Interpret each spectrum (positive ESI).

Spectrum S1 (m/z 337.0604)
≤ 5 %: 293.069	261.044	247.061	235.065	233.049	221.048	220.068	182.039	178.008 [C3H4N3O6+ (C7H5N5 lost)]	175.045	160.032	146.018	138.050	131.999 | 5–20 %: 279.054 [C8H7N8O4+ (C2H2O2 lost)]	204.022	203.074 | > 50 %: 337.061 [precursor]
Call: Ion formula probably C10H9N8O6+. This scan alone may not settle the call. Confidence 0.58. Observed at 16 s.
Structure candidates for C5H4N4O3 [2M+H]+, most likely first: Uric acid, O=c1[nH]c(=O)c2[nH]c(O)nc2[nH]1, p=0.30 | other, p=0.70

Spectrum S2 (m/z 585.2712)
≤ 5 %: 456.195 [C32H26NO2+ (CH11N3O4 lost)]	244.120	225.098 [C9H13N4O3+]	174.954 | 5–20 %: 570.252	569.251	550.240	508.229	490.213 [C31H28N3O3+ (C2H9NO3 lost)]	307.051	301.153 [C17H21N2O3+]	300.145	299.100	287.135 | 20–50 %: 568.244 [C33H34N3O6+ (NH3 lost)]	299.139	285.121 [C16H17N2O3+] | > 50 %: 585.271 [precursor]
Call: Ion formula probably C33H37N4O6+. Likely class: Tetrapyrroles and derivatives. Confidence 0.68. Observed at 207 s.
Structure candidates for C33H36N4O6 [M+H]+, most likely first: C=CC1=C(C)C(=O)NC1=Cc1[nH]c(Cc2[nH]c(C=C3NC(=O)C(C)=C3C=C)c(C)c2CCC(=O)O)c(CCC(=O)O)c1C, p=0.08 | C=Cc1c(O)[nH]c(=Cc2[nH]c(Cc3[nH]c(C=c4[nH]c(O)c(C=C)c4=C)c(C)c3CCC(=O)O)c(CCC(=O)O)c2C)c1=C, p=0.04 | other, p=0.88

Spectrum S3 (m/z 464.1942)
≤ 5 %: 390.117 [C19H20NO8+ (C4H10O lost)]	336.927	324.894	289.114	255.051	195.957	135.005 | 5–20 %: 434.965	434.900	290.164	289.162	288.114	203.070 [C12H11O3+]	161.056	151.099	137.058 [C8H9O2+] | 20–50 %: 464.190 [precursor] | > 50 %: 288.158 [C17H22NO3+ (C6H8O6 lost)]
Call: Likely formula C23H29NO9 ([M+H]+, ion C23H30NO9+). Likely class: Organooxygen compounds. Confidence 0.89. Observed at 183 s.
Structure candidates for C23H29NO9 [M+H]+, most likely first: COc1cc(C=CC=CC(=O)N2CCCCC2)ccc1OC1OC(C(=O)O)C(O)C(O)C1O (in silico), p=0.20 | other, p=0.80

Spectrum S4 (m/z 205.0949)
≤ 5 %: 159.085	147.062 | 5–20 %: 205.095 [precursor]	189.072	144.080 [C10H10N+ (CH3NO2 lost)] | 20–50 %: 146.059 [C9H8NO+ (C2H5NO lost)] | > 50 %: 188.069 [C11H10NO2+ (NH3 lost)]
Call: [M+H]+ of C11H12N2O2, probably Tryptophan, NC(Cc1c[nH]c2ccccc12)C(=O)O. Likely class: Indoles and derivatives. Confidence 0.83. Observed at 78 s.
Structure candidates for C11H12N2O2 [M+H]+, most likely first: Tryptophan, NC(Cc1c[nH]c2ccccc12)C(=O)O, p=0.83 | other, p=0.17

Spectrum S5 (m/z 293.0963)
≤ 5 %: 247.092 | 5–20 %: 161.062 | 20–50 %: 293.096 [precursor]	132.064 [C5H10NO3+ (C5H7NO5 lost)] | > 50 %: 160.059 [C6H10NO4+ from *CCN(CC(=O)O)CC(=O)O]
Call: [M+H]+ of C10H16N2O8, probably EDTA, O=C(O)CN(CCN(CC(=O)O)CC(=O)O)CC(=O)O. Likely class: Carboxylic acids and derivatives. Confidence 0.80. Observed at 20 s.
Structure candidates for C10H16N2O8 [M+H]+, most likely first: EDTA, O=C(O)CN(CCN(CC(=O)O)CC(=O)O)CC(=O)O, p=0.80 | other, p=0.20

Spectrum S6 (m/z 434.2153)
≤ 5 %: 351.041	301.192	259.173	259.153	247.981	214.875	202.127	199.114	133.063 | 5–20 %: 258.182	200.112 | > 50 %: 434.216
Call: Ion formula probably C23H32NO7+. Observed at 131 s.

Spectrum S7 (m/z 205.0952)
≤ 5 %: 159.089 | 5–20 %: 205.095 [precursor]	189.072	144.079 [C10H10N+ (CH3NO2 lost)] | 20–50 %: 146.058 [C9H8NO+ (C2H5NO lost)] | > 50 %: 188.069 [C11H10NO2+ (NH3 lost)]
Call: [M+H]+ of C11H12N2O2, probably Tryptophan, NC(Cc1c[nH]c2ccccc12)C(=O)O. Likely class: Indoles and derivatives. Confidence 0.84. Observed at 79 s.
Structure candidates for C11H12N2O2 [M+H]+, most likely first: Tryptophan, NC(Cc1c[nH]c2ccccc12)C(=O)O, p=0.84 | other, p=0.16

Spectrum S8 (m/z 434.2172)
≤ 5 %: 411.181	394.962	373.050	330.886	329.014	319.007	281.923	261.191	258.126	202.127	199.107	187.035	171.074	142.048 [C6H8NO3+] | 5–20 %: 259.186	201.128 [C14H17O+] | 20–50 %: 258.185 [C17H24NO+ (C6H8O6 lost)] | > 50 %: 434.217 [precursor]
Call: Ion formula probably C23H32NO7+. This scan alone may not settle the call. Confidence 0.74. Observed at 133 s.
Structure candidates for C23H31NO7 [M+H]+, most likely first: dextrorphan O-glucuronide, CN1CCC23CCCCC2C1Cc1ccc(OC2OC(C(=O)O)C(O)C(O)C2O)cc13, p=0.24 | CN1CCC23CCC1CC2CCc1ccc(OC2OC(C(=O)O)C(O)C(O)C2O)cc13, p=0.03 | other, p=0.73

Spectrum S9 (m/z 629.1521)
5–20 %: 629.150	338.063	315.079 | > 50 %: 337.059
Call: Ranked ion formulas (unconfirmed): C30H29O15+ (95% of fragment height). Observed at 18 s.

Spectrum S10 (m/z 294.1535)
≤ 5 %: 258.131 | 5–20 %: 276.141 [C12H22NO6+ (H2O lost)]	161.062 | 20–50 %: 132.064 [C5H10NO3+ (C7H14O4 lost)] | > 50 %: 160.059 [C6H10NO4+ (C6H14O3 lost)]
Call: Likely formula C12H23NO7 ([M+H]+, ion C12H24NO7+). Likely class: Carboxylic acids and derivatives. Confidence 0.77. Observed at 26 s.

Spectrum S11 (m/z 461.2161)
≤ 5 %: 229.120	183.074	169.106	159.025 | 5–20 %: 461.213 [precursor]	268.176	243.137 [C16H19O2+]	225.122	216.105	197.093	173.059 [C11H9O2+] | 20–50 %: 286.186	267.176 [C19H23O+ (C6H10O7 lost)]	215.104 [C14H15O2+] | > 50 %: 285.182 [C19H25O2+ (C6H8O6 lost)]
Call: Likely formula C25H32O8 ([M+H]+, ion C25H33O8+). Confidence 0.84. Observed at 217 s.

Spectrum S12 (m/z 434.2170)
≤ 5 %: 413.248	409.238	360.347	355.223	330.860	329.271	260.191	227.150	223.079 [C8H15O7+]	203.059	201.130	200.111	199.104	157.060 | 5–20 %: 259.186	258.183 [C17H24NO+ (C6H8O6 lost)] | > 50 %: 434.216 [precursor]
Call: Ion formula probably C23H32NO7+. This scan alone may not settle the call. Confidence 0.74. Observed at 131 s.
Structure candidates for C23H31NO7 [M+H]+, most likely first: dextrorphan O-glucuronide, CN1CCC23CCCCC2C1Cc1ccc(OC2OC(C(=O)O)C(O)C(O)C2O)cc13, p=0.24 | CN1CCC23CCC1CC2CCc1ccc(OC2OC(C(=O)O)C(O)C(O)C2O)cc13, p=0.03 | other, p=0.73

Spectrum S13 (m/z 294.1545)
≤ 5 %: 161.060 | 5–20 %: 276.143 [C12H22NO6+ (H2O lost)]	132.065 [C5H10NO3+ (C7H14O4 lost)] | > 50 %: 160.059 [C6H10NO4+ (C6H14O3 lost)]
Call: Likely formula C12H23NO7 ([M+H]+, ion C12H24NO7+). Likely class: Carboxylic acids and derivatives. Confidence 0.77. Observed at 27 s.

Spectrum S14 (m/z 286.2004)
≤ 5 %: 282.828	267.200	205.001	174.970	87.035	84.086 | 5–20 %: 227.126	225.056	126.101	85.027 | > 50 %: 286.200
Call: Ion formula probably C15H28NO4+. Observed at 175 s.

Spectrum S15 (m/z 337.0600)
≤ 5 %: 293.071 [C9H9N8O4+ (CO2 lost)]	261.045 [C8H5N8O3+ (C2H4O3 lost)]	247.063	235.062	233.049	217.055	205.025	204.077	203.074	203.047	178.008	175.042	146.018	138.052	132.002 | 5–20 %: 279.056 [C8H7N8O4+ (C2H2O2 lost)]	204.022 | > 50 %: 337.060 [precursor]
Call: Ion formula probably C10H9N8O6+. This scan alone may not settle the call. Confidence 0.67. Observed at 17 s.
Structure candidates for C5H4N4O3 [2M+H]+, most likely first: Uric acid, O=c1[nH]c(=O)c2[nH]c(O)nc2[nH]1, p=0.30 | other, p=0.70

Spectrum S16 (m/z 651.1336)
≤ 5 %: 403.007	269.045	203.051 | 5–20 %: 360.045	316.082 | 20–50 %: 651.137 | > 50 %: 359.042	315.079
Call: Ranked ion formulas (unconfirmed): C30H28NaO15+ (97% of fragment height). Observed at 17 s.

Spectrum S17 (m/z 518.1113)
≤ 5 %: 500.288	458.976	386.929	369.886	344.074	325.077	302.991	297.055	296.051	213.906	203.035	171.113 [C8H15N2O2+] | 5–20 %: 343.085	342.075	327.070	326.065 | 20–50 %: 324.067 | > 50 %: 518.111 [precursor]
Call: Likely formula C24H21ClFN3O7 ([M+H]+, ion C24H22ClFN3O7+). Likely class: Benzodiazepines. Confidence 0.81. Observed at 171 s.
Structure candidates for C24H21ClFN3O7 [M+H]+, most likely first: 1-hydroxymidazolam beta-glucuronide, O=C(O)C1OC(OCc2ncc3n2-c2ccc(Cl)cc2C(c2ccccc2F)=NC3)C(O)C(O)C1O, p=0.38 | 4-hydroxymidazolam beta-glucuronide, Cc1ncc2n1-c1ccc(Cl)cc1C(c1ccccc1F)=NC2OC1OC(C(=O)O)C(O)C(O)C1O, p=0.25 | O=C(O)C1OC(OCc2cnc3n2-c2ccc(Cl)cc2C(c2ccccc2F)=NC3)C(O)C(O)C1O, p=0.11 | other, p=0.26

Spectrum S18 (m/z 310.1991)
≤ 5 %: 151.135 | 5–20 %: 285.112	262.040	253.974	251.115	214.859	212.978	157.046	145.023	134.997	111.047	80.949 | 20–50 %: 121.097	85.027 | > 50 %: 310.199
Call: The ion is C17H28NO4+. This scan alone may not settle the call. Observed at 182 s.

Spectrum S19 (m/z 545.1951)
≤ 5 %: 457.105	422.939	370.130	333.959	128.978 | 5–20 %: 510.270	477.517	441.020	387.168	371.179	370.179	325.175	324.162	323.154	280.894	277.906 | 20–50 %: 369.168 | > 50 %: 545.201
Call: Ion formula probably C26H34NaO11+. This scan alone may not settle the call. Observed at 193 s.

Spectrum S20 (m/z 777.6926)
5–20 %: 760.968	752.885	732.689	716.725	700.392	681.170	606.053	410.828	354.670	350.973	252.908	246.153	238.145	231.119 [C9H20NaO5+]	136.075	96.046 | 20–50 %: 777.689 [precursor] | > 50 %: 731.689 [C46H92NaO4+ (CH2O2 lost)]
Call: Ion formula probably C47H94NaO6+. This scan alone may not settle the call. Confidence 0.89. Observed at 204 s.

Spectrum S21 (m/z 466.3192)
5–20 %: 450.316	448.305 [C26H42NO5+ (H2O lost)]	295.241	243.170	228.152	185.131 [C14H17+]	171.117 [C13H15+]	158.899	138.088 | 20–50 %: 431.297	413.281	338.257	337.246	320.239	319.242 [C24H31+ (C2H13NO6 lost)]	76.038 [C2H6NO2+] | > 50 %: 430.298 [C26H40NO4+ (2 H2O lost)]	412.289
Call: Ion formula probably C26H44NO6+. Confidence 0.89. Observed at 205 s.

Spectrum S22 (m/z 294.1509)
≤ 5 %: 276.145	247.093	133.068	114.055 | 5–20 %: 161.061 | 20–50 %: 132.064 [C5H10NO3+ (C7H14O4 lost)] | > 50 %: 160.059 [C6H10NO4+ (C6H14O3 lost)]
Call: Likely formula C12H23NO7 ([M+H]+, ion C12H24NO7+). Likely class: Carboxylic acids and derivatives. Confidence 0.77. Observed at 29 s.

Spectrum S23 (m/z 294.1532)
≤ 5 %: 276.142 [C12H22NO6+ (H2O lost)]	247.091 | 5–20 %: 161.063 | 20–50 %: 132.064 [C5H10NO3+ (C7H14O4 lost)] | > 50 %: 160.059 [C6H10NO4+ (C6H14O3 lost)]
Call: Likely formula C12H23NO7 ([M+H]+, ion C12H24NO7+). Likely class: Carboxylic acids and derivatives. Confidence 0.77. Observed at 25 s.

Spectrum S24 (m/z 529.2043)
≤ 5 %: 483.196 [C25H32NaO8+ (CH2O2 lost)]	483.044	388.984	372.189	371.182	370.143	355.176	354.172	339.103	311.190	308.171	250.179	250.055	199.019	195.960 | 5–20 %: 353.170 [C20H26NaO4+ (C6H8O6 lost)]	307.164 [C19H24NaO2+] | > 50 %: 529.203 [precursor]
Call: Ion formula probably C26H34NaO10+. Confidence 0.83. Observed at 217 s.

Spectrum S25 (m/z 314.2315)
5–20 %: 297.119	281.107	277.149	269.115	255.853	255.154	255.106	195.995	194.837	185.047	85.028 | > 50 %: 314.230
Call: The ion is C17H32NO4+. This scan alone may not settle the call. Observed at 201 s.

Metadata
Organism or sample type: Homo sapiens
Instrument: maXis
Study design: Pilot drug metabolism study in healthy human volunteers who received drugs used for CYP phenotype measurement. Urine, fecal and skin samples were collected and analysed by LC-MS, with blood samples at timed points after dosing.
Dataset: DrugMetabolism
Tags: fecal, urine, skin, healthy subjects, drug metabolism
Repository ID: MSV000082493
